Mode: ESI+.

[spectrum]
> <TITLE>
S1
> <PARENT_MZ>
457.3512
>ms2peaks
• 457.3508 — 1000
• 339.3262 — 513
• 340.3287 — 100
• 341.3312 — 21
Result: Best ion formula, uncertain: C24H50NaO6+. This ion alone may not settle the call. Estimated probability 0.73. RT = 9.7 min.
Annotated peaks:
  339.3262 C22H43O2+
  457.3508 C24H50NaO6+ (precursor)

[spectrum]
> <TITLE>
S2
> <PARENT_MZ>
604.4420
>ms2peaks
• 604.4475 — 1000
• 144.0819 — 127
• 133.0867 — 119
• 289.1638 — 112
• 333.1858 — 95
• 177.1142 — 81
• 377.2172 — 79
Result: Best ion formula, uncertain: C31H64NaO9+. What was isolated is the M+1 isotope of that ion. Estimated probability 0.55. RT = 10.1 min

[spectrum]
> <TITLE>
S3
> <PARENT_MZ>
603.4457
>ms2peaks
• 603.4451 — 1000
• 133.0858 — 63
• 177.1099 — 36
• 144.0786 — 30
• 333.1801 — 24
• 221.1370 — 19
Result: Best ion formula, uncertain: C31H64NaO9+. Estimated probability 0.64. RT = 10.1 min.
Ranked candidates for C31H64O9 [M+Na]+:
  CCCCCCCCCCCCCCCOCCOCCOCCOCCOCCOCCOCCOCCO 0.21
  CCCCCCCCCCCCOCC(C)OCC(C)OCC(C)OCCOCCOCCOCCOCCO 0.13
  CCCCCCCCCCCCCCOCC(C)OCCOCCOCCOCCOCCOCCOCCO 0.06
  CCCCCCCCCCCCCOCC(C)OCC(C)OCCOCCOCCOCCOCCOCCO 0.04
  CC(C)CCCC(C)CCCC(C)CCOCCOCCOCCOCCOCCOCCOCCOCCO 0.04
  other 0.52

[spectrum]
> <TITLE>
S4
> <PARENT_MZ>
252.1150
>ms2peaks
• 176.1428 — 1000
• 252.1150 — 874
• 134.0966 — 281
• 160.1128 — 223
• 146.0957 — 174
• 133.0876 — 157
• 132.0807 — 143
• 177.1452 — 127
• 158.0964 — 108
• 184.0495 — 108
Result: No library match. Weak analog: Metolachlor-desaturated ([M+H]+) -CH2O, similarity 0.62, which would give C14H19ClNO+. Formula candidates: C14H19ClNO+, score 0.46. RT = 14.2 min

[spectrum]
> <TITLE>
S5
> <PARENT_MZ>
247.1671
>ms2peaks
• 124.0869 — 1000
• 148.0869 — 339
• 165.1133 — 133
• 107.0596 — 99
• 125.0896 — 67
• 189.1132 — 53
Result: Best ion formula, uncertain: C12H19N6+. Estimated probability 0.74. RT = 14.3 min.
Annotated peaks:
  107.0596 C6H7N2+
  124.0869 C6H10N3+
  148.0869 C8H10N3+ loss of C4H9N3
  165.1133 C8H13N4+ loss of C4H6N2
  189.1132 C10H13N4+ loss of C2H6N2

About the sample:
Species named by the depositors: Homo sapiens
Instrument: maXis
This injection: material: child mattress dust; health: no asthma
Dataset: Mattress Dust
MassIVE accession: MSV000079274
